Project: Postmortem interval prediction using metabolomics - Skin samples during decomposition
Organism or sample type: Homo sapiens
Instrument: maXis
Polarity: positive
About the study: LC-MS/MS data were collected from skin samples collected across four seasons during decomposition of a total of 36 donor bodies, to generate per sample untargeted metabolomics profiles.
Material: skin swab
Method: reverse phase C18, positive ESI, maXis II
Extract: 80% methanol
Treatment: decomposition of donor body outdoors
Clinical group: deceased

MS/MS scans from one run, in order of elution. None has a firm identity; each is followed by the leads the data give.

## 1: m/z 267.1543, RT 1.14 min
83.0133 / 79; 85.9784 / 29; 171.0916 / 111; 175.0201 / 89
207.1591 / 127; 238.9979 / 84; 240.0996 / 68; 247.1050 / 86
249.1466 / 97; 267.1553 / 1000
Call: Precursor loses H2O to 249.1466.

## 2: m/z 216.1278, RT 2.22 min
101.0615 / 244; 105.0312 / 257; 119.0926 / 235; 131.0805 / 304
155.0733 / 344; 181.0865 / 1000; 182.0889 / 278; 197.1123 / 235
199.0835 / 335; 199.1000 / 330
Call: Unassigned.

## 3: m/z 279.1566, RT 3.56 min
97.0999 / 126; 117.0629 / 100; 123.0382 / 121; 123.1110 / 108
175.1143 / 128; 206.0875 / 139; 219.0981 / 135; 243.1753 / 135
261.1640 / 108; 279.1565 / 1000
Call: Fragments with one fitting formula: 97.0999 C7H13+.

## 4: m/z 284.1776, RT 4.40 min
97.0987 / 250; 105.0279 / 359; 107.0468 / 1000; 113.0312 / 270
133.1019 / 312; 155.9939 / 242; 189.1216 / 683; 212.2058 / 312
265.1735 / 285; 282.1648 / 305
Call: Fragments with one fitting formula: 133.1019 C10H13+.
